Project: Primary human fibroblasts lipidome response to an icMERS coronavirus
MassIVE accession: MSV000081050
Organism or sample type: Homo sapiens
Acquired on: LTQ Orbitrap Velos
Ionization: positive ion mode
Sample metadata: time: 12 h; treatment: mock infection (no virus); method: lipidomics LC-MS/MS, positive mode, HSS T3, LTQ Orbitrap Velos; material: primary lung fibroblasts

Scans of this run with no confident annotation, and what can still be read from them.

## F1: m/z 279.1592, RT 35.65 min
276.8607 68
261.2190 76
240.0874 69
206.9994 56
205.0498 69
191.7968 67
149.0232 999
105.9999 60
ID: Ion C16H23O4+, likely [M+H]+ of C16H22O4; structure open. Likely class: Benzene and substituted derivatives.
Possible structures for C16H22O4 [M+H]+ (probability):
- 0.30 Diisobutyl phthalate, CC(C)COC(=O)c1ccccc1C(=O)OCC(C)C
- 0.06 Octyl hydrogen phthalate, CCCCCCCCOC(=O)c1ccccc1C(=O)O
- 0.05 Dibutyl phthalate, CCCCOC(=O)c1ccccc1C(=O)OCCCC
- 0.03 2-Methyl butyl propyl phthalate, CCCOC(=O)c1ccccc1C(=O)OCC(C)CC
- 0.56 none of these
Peak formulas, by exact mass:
- m/z 149.0232 C8H5O3+

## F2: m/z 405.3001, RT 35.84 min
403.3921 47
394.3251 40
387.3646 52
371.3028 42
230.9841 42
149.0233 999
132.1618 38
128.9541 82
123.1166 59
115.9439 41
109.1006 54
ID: Tentative composition C25H41O4+. This scan alone may not settle the call.
Peak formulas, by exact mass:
- m/z 109.1006 C8H13+
- m/z 123.1166 C9H15+
- m/z 149.0233 C8H5O3+

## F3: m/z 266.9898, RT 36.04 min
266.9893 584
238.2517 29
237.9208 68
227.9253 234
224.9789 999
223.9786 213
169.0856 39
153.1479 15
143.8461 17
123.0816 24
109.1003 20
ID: Likely inorganic or metal-containing ion.

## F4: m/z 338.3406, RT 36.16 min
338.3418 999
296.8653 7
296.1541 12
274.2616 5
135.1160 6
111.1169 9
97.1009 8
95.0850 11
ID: The ion is C22H44NO+.
Peak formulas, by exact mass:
- m/z 95.0850 C7H11+
- m/z 97.1009 C7H13+
- m/z 111.1169 C8H15+
- m/z 135.1160 C10H15+
- m/z 338.3418 C22H44NO+ (precursor)

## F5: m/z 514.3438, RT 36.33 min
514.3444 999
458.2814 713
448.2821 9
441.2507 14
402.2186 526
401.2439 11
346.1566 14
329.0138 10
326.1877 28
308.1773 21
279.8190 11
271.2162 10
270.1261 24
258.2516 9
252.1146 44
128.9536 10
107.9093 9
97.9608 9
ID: Ranked ion formulas (unconfirmed): C31H49NO3P+ (70% of fragment height). Losses from the precursor: C4H8 to 458.2814.

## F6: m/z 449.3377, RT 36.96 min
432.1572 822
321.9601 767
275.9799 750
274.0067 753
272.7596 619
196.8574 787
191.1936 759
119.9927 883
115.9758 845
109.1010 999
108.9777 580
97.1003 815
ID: Tentative composition C26H45N2O4+. This scan alone may not settle the call.

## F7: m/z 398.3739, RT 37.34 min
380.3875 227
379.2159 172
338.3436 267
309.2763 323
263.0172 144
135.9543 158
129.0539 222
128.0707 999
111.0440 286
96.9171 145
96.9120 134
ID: Ranked ion formulas (unconfirmed): C23H48N3O2+ (47% of fragment height). Fragments with one fitting formula: 128.0707 C6H10NO2+, 111.0440 C6H7O2+.

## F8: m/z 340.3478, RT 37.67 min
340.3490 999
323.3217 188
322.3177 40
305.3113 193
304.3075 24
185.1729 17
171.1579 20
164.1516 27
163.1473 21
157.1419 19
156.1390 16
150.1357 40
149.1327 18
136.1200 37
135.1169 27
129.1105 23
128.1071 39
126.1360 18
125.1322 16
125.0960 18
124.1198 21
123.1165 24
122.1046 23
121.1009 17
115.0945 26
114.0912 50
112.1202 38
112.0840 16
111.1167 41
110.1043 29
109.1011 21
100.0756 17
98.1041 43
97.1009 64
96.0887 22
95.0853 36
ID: Losses from the precursor: NH3 to 323.3217, H2O + NH3 to 305.3113. Fragments with one fitting formula: 135.1169 C10H15+, 128.1071 C7H14NO+, 125.1322 C9H17+, 125.0960 C8H13O+, 123.1165 C9H15+, 121.1009 C9H13+, 111.1167 C8H15+, 109.1011 C8H13+, 100.0756 C5H10NO+, 97.1009 C7H13+, 95.0853 C7H11+.

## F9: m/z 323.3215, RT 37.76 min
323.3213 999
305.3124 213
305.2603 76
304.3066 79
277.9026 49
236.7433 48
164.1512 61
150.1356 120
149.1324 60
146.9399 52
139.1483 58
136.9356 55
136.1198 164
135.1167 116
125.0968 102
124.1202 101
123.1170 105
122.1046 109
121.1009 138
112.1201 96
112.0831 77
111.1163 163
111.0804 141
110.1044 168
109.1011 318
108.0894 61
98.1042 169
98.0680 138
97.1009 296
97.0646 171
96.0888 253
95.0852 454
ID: Fragments with one fitting formula: 123.1170 C9H15+, 121.1009 C9H13+, 111.1163 C8H15+, 111.0804 C7H11O+, 109.1011 C8H13+, 97.1009 C7H13+, 95.0852 C7H11+.

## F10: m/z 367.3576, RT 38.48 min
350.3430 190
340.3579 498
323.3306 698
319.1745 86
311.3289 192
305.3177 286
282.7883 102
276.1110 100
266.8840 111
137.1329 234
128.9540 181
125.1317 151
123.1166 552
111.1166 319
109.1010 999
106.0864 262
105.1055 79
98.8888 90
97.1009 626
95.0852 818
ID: Tentatively the lipid FA 24:1 (C24H46O2, [M+H]+).
Peak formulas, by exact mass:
- m/z 95.0852 C7H11+
- m/z 97.1009 C7H13+
- m/z 109.1010 C8H13+
- m/z 111.1166 C8H15+
- m/z 123.1166 C9H15+
- m/z 125.1317 C9H17+
- m/z 137.1329 C10H17+
- m/z 323.3306 C22H43O+

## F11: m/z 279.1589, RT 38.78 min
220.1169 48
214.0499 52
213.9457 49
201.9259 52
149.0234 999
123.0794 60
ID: [M+H]+ of C16H22O4; a weak lead is Dibutyl phthalate, CCCCOC(=O)c1ccccc1C(=O)OCCCC or something close to it. Likely class: Benzene and substituted derivatives.
Possible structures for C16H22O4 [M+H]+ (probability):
- 0.52 Dibutyl phthalate, CCCCOC(=O)c1ccccc1C(=O)OCCCC
- 0.05 Diisobutyl phthalate, CC(C)COC(=O)c1ccccc1C(=O)OCC(C)C
- 0.05 Octyl hydrogen phthalate, CCCCCCCCOC(=O)c1ccccc1C(=O)O
- 0.38 none of these
Peak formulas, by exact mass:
- m/z 149.0234 C8H5O3+

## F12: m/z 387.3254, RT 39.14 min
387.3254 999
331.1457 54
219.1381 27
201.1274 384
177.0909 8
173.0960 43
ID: Tentative composition C26H43O2+.
Peak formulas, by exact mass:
- m/z 173.0960 C12H13O+
- m/z 201.1274 C14H17O+
- m/z 219.1381 C14H19O2+
- m/z 387.3254 C26H43O2+ (precursor)

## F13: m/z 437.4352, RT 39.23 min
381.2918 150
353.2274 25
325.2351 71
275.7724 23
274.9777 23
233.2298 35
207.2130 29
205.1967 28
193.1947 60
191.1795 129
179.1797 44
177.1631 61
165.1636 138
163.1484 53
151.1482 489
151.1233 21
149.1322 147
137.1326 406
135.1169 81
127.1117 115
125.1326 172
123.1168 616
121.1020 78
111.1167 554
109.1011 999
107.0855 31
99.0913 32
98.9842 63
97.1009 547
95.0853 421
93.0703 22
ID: Ion C29H57O2+, likely [M+H]+ of C29H56O2; structure open.
Peak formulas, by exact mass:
- m/z 95.0853 C7H11+
- m/z 97.1009 C7H13+
- m/z 109.1011 C8H13+
- m/z 111.1167 C8H15+
- m/z 121.1020 C9H13+
- m/z 123.1168 C9H15+
- m/z 125.1326 C9H17+
- m/z 127.1117 C8H15O+
- m/z 135.1169 C10H15+
- m/z 137.1326 C10H17+
- m/z 149.1322 C11H17+
- m/z 151.1482 C11H19+
- m/z 163.1484 C12H19+
- m/z 165.1636 C12H21+
- m/z 177.1631 C13H21+
- m/z 179.1797 C13H23+
- m/z 191.1795 C14H23+
- m/z 193.1947 C14H25+

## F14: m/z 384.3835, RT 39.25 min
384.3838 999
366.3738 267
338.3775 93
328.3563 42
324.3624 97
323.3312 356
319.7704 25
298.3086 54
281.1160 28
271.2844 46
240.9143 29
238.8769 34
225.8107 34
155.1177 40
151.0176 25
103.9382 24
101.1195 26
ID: Ion C24H50NO2+, likely [M+H]+ of C24H49NO2; structure open.
Possible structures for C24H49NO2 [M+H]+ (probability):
- 0.29 NAE 22:0, CCCCCCCCCCCCCCCCCCCCCC(=O)NCCO
- 0.71 none of these
Peak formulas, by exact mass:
- m/z 323.3312 C22H43O+
- m/z 324.3624 C22H46N+
- m/z 328.3563 C21H46NO+
- m/z 338.3775 C23H48N+
- m/z 366.3738 C24H48NO+
- m/z 384.3838 C24H50NO2+ (precursor)

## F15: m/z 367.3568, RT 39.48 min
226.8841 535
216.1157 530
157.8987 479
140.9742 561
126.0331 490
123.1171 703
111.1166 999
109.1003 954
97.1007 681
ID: Tentatively the lipid FA 24:1 (C24H46O2, [M+H]+).
Peak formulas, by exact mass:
- m/z 97.1007 C7H13+
- m/z 109.1003 C8H13+
- m/z 111.1166 C8H15+
- m/z 123.1171 C9H15+

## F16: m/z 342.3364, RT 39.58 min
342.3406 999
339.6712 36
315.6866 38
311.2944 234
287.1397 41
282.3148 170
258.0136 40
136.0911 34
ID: Ranked ion formulas (unconfirmed): C21H44NO2+ (48% of fragment height). Top candidate: [M+H]+ of C21H43NO2. Under C21H44NO2+: peaks explained: 311.2944 C20H39O2+, 282.3148 C19H40N+. Losses from the precursor: CH5N to 311.2944, C2H4O2 to 282.3148.
